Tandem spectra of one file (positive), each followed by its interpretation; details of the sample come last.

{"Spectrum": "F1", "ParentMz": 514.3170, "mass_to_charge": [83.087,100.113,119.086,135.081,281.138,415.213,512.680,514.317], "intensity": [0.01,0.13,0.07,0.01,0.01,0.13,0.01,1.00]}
Formula candidates: C27H48NO6S+ (score 0.51, explains 86%); C30H44NO6+ (score 0.08, explains 86%). If right, neutral C27H47NO6S, [M+H]+. Assuming C27H48NO6S+: assigned ions: 415.213 C21H35O6S+, 135.081 C9H11O+, 119.086 C9H11+, 100.113 C6H14N+. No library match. tR 32 s.

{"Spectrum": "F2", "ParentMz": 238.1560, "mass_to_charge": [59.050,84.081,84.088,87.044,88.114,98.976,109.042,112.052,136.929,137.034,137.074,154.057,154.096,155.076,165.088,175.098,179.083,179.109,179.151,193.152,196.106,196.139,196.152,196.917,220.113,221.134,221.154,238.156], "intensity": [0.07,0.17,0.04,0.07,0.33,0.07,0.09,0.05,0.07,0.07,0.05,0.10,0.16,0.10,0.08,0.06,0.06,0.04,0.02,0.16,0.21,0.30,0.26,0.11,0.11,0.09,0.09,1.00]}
Losses from the precursor: C3H9N to 179.083. Small ions: 87.044 C4H7O2+, 84.081 C5H10N+, 59.050 C3H7O+. No formula scored well. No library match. tR 52 s.

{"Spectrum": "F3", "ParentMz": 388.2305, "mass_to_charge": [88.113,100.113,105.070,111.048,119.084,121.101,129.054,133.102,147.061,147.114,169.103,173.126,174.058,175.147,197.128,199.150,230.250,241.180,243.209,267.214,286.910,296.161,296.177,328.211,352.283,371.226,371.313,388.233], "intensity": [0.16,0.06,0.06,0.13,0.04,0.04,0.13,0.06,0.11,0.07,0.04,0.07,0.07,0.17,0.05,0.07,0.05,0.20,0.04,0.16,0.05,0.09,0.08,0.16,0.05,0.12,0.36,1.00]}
Losses from the precursor: C2H4O2 to 328.211. Small ions: 133.102 C10H13+, 121.101 C9H13+, 105.070 C8H9+, 100.113 C6H14N+, 88.113 C5H14N+. No formula scored well. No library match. tR 55 s.

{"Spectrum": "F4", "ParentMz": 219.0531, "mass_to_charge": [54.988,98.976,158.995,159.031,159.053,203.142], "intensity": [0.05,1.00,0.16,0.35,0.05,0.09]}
Reads as metal adduct ion. Confidence 0.60. tR 75 s.

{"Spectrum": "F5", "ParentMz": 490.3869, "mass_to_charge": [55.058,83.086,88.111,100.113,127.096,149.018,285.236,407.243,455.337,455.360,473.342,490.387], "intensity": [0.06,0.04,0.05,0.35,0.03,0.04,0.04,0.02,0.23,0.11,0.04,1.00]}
Tentative composition C30H52NO4+. This scan alone may not settle the call. tR 97 s.

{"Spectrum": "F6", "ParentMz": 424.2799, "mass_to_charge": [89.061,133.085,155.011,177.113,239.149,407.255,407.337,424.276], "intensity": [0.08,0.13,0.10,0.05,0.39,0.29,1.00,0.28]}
Losses from the precursor: NH3 to 407.255. Small ions: 89.061 C4H9O2+. No formula scored well. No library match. tR 104 s.

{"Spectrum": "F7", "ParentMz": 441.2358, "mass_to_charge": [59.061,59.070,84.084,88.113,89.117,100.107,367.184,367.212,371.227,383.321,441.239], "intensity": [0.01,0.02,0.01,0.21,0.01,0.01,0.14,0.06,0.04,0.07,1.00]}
Small ions: 88.113 C5H14N+, 59.061 C2H7N2+. No formula scored well. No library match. tR 120 s.

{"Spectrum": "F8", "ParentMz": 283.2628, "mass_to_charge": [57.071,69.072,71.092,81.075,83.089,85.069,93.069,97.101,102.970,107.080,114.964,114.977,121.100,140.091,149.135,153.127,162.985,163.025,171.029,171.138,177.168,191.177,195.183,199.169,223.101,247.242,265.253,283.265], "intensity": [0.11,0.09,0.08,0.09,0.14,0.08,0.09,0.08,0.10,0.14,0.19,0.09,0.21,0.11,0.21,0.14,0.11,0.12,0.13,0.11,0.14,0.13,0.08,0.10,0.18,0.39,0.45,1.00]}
Tentatively the lipid FA 18:1 (C18H34O2, [M+H]+). tR 182 s.

{"Spectrum": "F9", "ParentMz": 362.3259, "mass_to_charge": [253.252,271.263,327.290,345.301,362.327], "intensity": [0.21,0.05,1.00,0.60,0.18], "annotation": ["C17H33O+ (C3H11NO3 lost)","C17H35O2+ (C3H9NO2 lost)","C20H39O3+ (H2O + NH3 lost)","C20H41O4+ (NH3 lost)","C20H44NO4+ precursor"]}
Probably MG 17:0, C20H40O4, as [M+NH4]+. Confidence 0.83. tR 183 s.

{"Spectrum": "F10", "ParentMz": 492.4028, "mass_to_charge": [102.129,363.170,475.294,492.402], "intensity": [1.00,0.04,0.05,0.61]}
Tentative composition C30H54NO4+. This scan alone may not settle the call. Confidence 0.77. tR 211 s.

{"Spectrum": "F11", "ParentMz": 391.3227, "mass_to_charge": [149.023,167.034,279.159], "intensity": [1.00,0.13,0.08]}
C25H43O3+; most likely C25H42O3 as [M+H]+. No structure assigned. tR 228 s.

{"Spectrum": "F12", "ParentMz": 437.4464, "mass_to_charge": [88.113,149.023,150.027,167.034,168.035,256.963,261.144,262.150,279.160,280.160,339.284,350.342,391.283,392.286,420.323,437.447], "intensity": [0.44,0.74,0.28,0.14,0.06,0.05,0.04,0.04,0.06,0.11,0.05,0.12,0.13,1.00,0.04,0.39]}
Tentative composition C28H57N2O+. This scan alone may not settle the call. tR 255 s.

{"Spectrum": "F13", "ParentMz": 419.3147, "mass_to_charge": [57.075,71.087,85.103,121.031,127.150,149.022,167.032,275.167,293.174,419.316], "intensity": [0.09,0.20,0.09,0.05,0.12,0.70,0.06,0.19,0.16,1.00], "annotation": ["","","","","","C8H5O3+","","C17H23O3+ (C9H20O lost)","C17H25O4+ (C9H18 lost)","C26H43O4+ precursor"]}
Tentative composition C26H43O4+. Another ion of the same compound would help confirm this. Confidence 0.76. tR 278 s.

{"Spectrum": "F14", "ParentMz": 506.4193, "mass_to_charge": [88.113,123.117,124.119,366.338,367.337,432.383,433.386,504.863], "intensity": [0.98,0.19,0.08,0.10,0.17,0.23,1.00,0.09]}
Small ions: 123.117 C9H15+, 88.113 C5H14N+. No formula scored well. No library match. tR 289 s.

{"Spectrum": "F15", "ParentMz": 642.4350, "mass_to_charge": [105.071,385.294,505.352,625.408,642.434], "intensity": [0.12,0.07,0.08,1.00,0.52], "annotation": ["C8H9+","C22H41O5+","C30H49O6+ (C8H11NO lost)","C38H57O7+ (NH3 lost)","C38H60NO7+ precursor"]}
Tentative composition C38H60NO7+. Confidence 0.51. tR 295 s.
Structure candidates for C38H56O7 [M+NH4]+, most likely first: CCCCCCCCCCCCCCCC(=O)OCC(O)C1OC(c2ccc(C)cc2)OC2COC(c3ccc(C)cc3)OC21 (in silico), p=0.10; other, p=0.90

{"Spectrum": "F16", "ParentMz": 458.4201, "mass_to_charge": [59.062,88.112,98.101,129.055,132.136,156.136,156.147,174.150,315.187,325.311,360.937,397.305,398.300,423.383,441.388,441.397,458.419], "intensity": [0.01,0.04,0.01,0.02,0.01,0.03,0.02,0.12,0.01,0.11,0.02,0.02,0.08,0.03,0.01,0.01,1.00], "annotation": ["","C5H14N+","","C6H9O3+","","","","C9H20NO2+","","C21H41O2+ (C6H15NO2 lost)","","","","C27H51O3+ (H2O + NH3 lost)","","C27H53O4+ (NH3 lost)","C27H56NO4+ precursor"]}
Tentative composition C27H56NO4+. This scan alone may not settle the call. Confidence 0.69. tR 296 s.

{"Spectrum": "F17", "ParentMz": 788.6117, "mass_to_charge": [184.072,599.502,603.535,771.509,788.613], "intensity": [0.13,0.13,0.14,0.02,1.00], "annotation": ["C5H15NO4P+","","C39H71O4+ (C5H16NO4P lost)","","C44H87NO8P+ precursor"]}
Tentatively the lipid PC 36:1 (C44H86NO8P, [M+H]+). Confidence 0.65. tR 299 s.

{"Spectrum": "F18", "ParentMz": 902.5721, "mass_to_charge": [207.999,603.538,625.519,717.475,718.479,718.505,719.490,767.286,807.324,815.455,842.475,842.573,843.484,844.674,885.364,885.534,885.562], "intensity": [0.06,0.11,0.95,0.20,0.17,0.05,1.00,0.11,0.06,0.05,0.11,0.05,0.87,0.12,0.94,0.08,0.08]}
Tentative composition C47H85NO13P+. tR 326 s.

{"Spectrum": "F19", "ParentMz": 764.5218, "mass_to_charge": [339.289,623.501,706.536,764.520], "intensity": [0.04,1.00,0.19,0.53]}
The ion is C43H75NO8P+. tR 363 s.

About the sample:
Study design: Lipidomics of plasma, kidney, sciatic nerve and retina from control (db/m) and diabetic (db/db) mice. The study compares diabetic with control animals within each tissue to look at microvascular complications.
Run type: pooled QC
Dataset: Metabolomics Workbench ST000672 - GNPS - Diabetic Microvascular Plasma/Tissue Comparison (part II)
